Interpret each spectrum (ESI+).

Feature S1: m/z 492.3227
57.0705 (21, C4H9+), 74.0967 (6), 194.1927 (2), 251.0465 (69, C12H12O4P+), 251.0768 (1), 303.3215 (3), 307.1087 (66, C16H20O4P+), 307.1501 (3), 363.1711 (100, C20H28O4P+), 419.2331 (16), 475.2946 (2)
Annotation?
[M+NH4]+ of C28H43O4P; best candidate, uncertain: bis(2,4-ditert-butylphenyl) hydrogen phosphate, CC(C)(C)c1ccc(OP(=O)(O)Oc2ccc(C(C)(C)C)cc2C(C)(C)C)c(C(C)(C)C)c1. Likely class: Organic phosphoric acids and derivatives. Retention 6.3 min.
Chance of each structure for C28H43O4P [M+NH4]+: bis(2,4-ditert-butylphenyl) hydrogen phosphate, CC(C)(C)c1ccc(OP(=O)(O)Oc2ccc(C(C)(C)C)cc2C(C)(C)C)c(C(C)(C)C)c1 (63%); bis(2,6-ditert-butylphenyl) hydrogen phosphate, CC(C)(C)c1cccc(C(C)(C)C)c1OP(=O)(O)Oc1c(C(C)(C)C)cccc1C(C)(C)C (4%); bis(3,5-ditert-butylphenyl) hydrogen phosphate, CC(C)(C)c1cc(OP(=O)(O)Oc2cc(C(C)(C)C)cc(C(C)(C)C)c2)cc(C(C)(C)C)c1 (3%); not listed (30%)

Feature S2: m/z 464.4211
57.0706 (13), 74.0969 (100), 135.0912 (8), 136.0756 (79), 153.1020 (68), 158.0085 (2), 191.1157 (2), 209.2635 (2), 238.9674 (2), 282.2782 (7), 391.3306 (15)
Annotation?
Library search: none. Ranked ion formulas (unconfirmed): C28H54N3O2+ (score 0.42, explains 59%). Small ions: 153.1020 C8H13N2O+, 136.0756 C8H10NO+, 74.0969 C4H12N+. Commonly read as 136.0756 (tyrosine immonium), though other structures fit. Retention 6.3 min.

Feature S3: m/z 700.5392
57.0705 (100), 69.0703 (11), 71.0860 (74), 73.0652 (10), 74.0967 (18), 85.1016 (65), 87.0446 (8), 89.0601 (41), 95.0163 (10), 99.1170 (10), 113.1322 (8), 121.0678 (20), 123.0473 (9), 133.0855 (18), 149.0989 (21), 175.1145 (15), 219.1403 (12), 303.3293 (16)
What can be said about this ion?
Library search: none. No formula scored well. Small ions: 133.0855 C6H13O3+, 113.1322 C8H17+, 99.1170 C7H15+, 89.0601 C4H9O2+, 85.1016 C6H13+, 74.0967 C4H12N+, 73.0652 C4H9O+, 69.0703 C5H9+. Commonly read as 133.0855 (polyethylene glycol unit), 89.0601 (polyethylene glycol unit), though other structures fit. Retention 6.6 min.

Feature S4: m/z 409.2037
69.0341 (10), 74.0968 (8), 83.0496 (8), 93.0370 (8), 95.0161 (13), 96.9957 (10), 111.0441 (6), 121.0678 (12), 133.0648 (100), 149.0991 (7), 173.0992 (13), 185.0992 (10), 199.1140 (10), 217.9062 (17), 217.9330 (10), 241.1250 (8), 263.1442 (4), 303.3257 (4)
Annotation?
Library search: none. No formula scored well. Small ions: 111.0441 C6H7O2+, 83.0496 C5H7O+, 74.0968 C4H12N+. Retention 5.9 min.

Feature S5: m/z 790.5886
57.0705 (42, C4H9+), 59.0495 (3), 69.0703 (7, C5H9+), 71.0862 (41, C5H11+), 73.0654 (8, C4H9O+), 85.1016 (22, C6H13+), 87.0445 (13, C4H7O2+), 89.0602 (100, C4H9O2+), 97.1015 (4, C7H13+), 99.1172 (5, C7H15+), 107.0709 (3), 117.0912 (6, C6H13O2+), 127.1479 (3), 131.0703 (2), 133.0859 (44, C6H13O3+), 177.1125 (9, C8H17O4+), 309.8382 (2), 600.9023 (2)
Best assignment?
Ion C39H84NO14+, likely [M+NH4]+ of C39H80O14; structure open. Retention 5.9 min.
Chance of each structure for C39H80O14 [M+NH4]+: CCCCCCCCCCCCCOCCOCCOCCOCCOCCOCCOCCOCCOCCOCCOCCOCCOCCO (26%); CC(C)CCCCCCCCCCOCCOCCOCCOCCOCCOCCOCCOCCOCCOCCOCCOCCOCCO (5%); not listed (69%)

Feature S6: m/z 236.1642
57.0705 (5, C4H9+), 58.0737 (3), 77.0765 (2), 88.0219 (3), 95.0851 (2), 151.0627 (44, C8H9NO2+•), 166.0862 (79, C9H12NO2+ (C5H10 lost)), 169.9691 (7), 180.1098 (4), 213.0115 (43), 218.1968 (3), 221.1409 (3), 236.1644 (100, precursor)
Which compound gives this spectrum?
[M+H]+ of C14H21NO2; best candidate, uncertain: Padimate A, CCCCCOC(=O)c1ccc(N(C)C)cc1. Retention 5.8 min.
Chance of each structure for C14H21NO2 [M+H]+: Padimate A, CCCCCOC(=O)c1ccc(N(C)C)cc1 (74%); 3-methylbutyl 3-(dimethylamino)benzoate, CC(C)CCOC(=O)c1cccc(N(C)C)c1 (4%); not listed (22%)

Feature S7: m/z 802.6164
67.0547 (4), 69.0705 (5, C5H9+), 73.0290 (27, C3H5O2+), 81.0703 (7, C6H9+), 83.0860 (6, C6H11+), 95.0859 (8, C7H11+), 97.1013 (3), 101.0237 (15, C4H5O3+), 109.1015 (4, C8H13+), 135.1167 (2), 367.2840 (11, C22H39O4+), 435.2697 (4), 439.3047 (8, C25H43O6+), 461.2867 (36, C25H42NaO6+), 603.5291 (3), 625.5120 (4), 643.5203 (4), 743.5424 (100, C43H76NaO8+ (C3H9N lost))
Which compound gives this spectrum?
Best ion formula, uncertain: C46H85NNaO8+. This ion alone may not settle the call. Retention 6.6 min.

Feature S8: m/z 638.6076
57.0704 (12, C4H9+), 69.0704 (4), 71.0862 (5, C5H11+), 74.0970 (19), 81.0698 (5, C6H9+), 95.0864 (4, C7H11+), 97.1016 (4, C7H13+), 224.9105 (10), 281.2947 (9), 282.2787 (25, C18H36NO+), 283.2627 (100, C18H35O2+), 299.3066 (5), 309.3266 (9), 310.3096 (23, C20H40NO+), 311.2561 (7), 311.2940 (89, C20H39O2+), 584.0046 (4), 638.6042 (12, precursor)
Annotation?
Best ion formula, uncertain: C40H80NO4+. Retention 6.5 min.

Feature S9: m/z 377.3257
57.0705 (100, C4H9+), 69.0705 (5, C5H9+), 71.0860 (89, C5H11+), 83.0860 (3), 85.1016 (55, C6H13+), 87.0446 (2), 89.0601 (97), 97.1017 (2), 99.1171 (4, C7H15+), 107.0703 (6, C4H11O3+), 111.1169 (2), 113.1326 (4), 133.0858 (30), 151.0961 (4, C6H15O4+), 177.1111 (4), 195.1225 (14, C8H19O5+), 224.9118 (2), 224.9357 (2)
Identity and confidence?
Tentatively 2-[2-[2-(2-tridecoxyethoxy)ethoxy]ethoxy]ethanol, CCCCCCCCCCCCCOCCOCCOCCOCCO or a related isomer (C21H44O5, [M+H]+). Likely class: Organooxygen compounds. Retention 6.0 min.
Chance of each structure for C21H44O5 [M+H]+: 2-[2-[2-(2-tridecoxyethoxy)ethoxy]ethoxy]ethanol, CCCCCCCCCCCCCOCCOCCOCCOCCO (58%); not listed (42%)

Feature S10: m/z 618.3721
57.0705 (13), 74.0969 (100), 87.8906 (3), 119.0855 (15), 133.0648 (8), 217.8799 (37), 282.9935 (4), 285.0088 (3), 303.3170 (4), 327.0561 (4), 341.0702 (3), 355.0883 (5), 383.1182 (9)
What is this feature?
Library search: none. No formula scored well. Small ions: 119.0855 C9H11+, 74.0969 C4H12N+. Retention 6.2 min.

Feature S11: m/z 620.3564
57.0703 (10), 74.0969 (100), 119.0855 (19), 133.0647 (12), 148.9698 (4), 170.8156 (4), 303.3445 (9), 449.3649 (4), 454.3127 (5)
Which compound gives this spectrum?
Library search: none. No formula scored well. Small ions: 119.0855 C9H11+, 74.0969 C4H12N+, 57.0703 C4H9+. Retention 6.1 min.

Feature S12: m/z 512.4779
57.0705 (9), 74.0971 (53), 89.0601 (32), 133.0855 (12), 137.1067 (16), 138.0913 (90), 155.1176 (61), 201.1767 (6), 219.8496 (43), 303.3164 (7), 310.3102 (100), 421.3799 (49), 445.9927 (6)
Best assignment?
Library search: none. No formula scored well. Small ions: 155.1176 C8H15N2O+, 138.0913 C8H12NO+, 133.0855 C6H13O3+, 89.0601 C4H9O2+. Commonly read as 89.0601 (polyethylene glycol unit), though other structures fit. Retention 6.4 min.

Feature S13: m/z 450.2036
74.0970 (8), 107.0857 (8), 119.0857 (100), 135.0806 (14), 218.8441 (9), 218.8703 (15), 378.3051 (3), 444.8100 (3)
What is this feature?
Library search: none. Ranked ion formulas (unconfirmed): C23H33NO6P+ (score 0.19, explains 56%). Small ions: 135.0806 C9H11O+, 119.0857 C9H11+, 107.0857 C8H11+. Retention 5.7 min.

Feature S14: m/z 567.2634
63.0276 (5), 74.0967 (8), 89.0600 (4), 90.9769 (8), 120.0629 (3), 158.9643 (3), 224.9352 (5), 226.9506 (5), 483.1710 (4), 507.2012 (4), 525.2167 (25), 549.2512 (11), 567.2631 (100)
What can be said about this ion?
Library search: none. No formula scored well. Losses from the precursor: C3H6 to 525.2167. Small ions: 89.0600 C4H9O2+, 74.0967 C4H12N+. Commonly read as 89.0600 (polyethylene glycol unit), though other structures fit. Retention 6.2 min.

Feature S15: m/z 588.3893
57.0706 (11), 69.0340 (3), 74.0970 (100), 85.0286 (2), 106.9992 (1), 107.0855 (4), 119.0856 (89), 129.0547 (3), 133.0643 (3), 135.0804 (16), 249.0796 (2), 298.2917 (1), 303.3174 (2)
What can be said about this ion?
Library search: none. No formula scored well. Small ions: 135.0804 C9H11O+, 119.0856 C9H11+. Retention 5.8 min.

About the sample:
Species: Bacillus subtilis
Instrument: Q Exactive HF
Preparation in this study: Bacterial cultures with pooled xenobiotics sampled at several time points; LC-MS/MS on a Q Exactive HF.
Method: Q Exactive HF
Time: time point 0
Study: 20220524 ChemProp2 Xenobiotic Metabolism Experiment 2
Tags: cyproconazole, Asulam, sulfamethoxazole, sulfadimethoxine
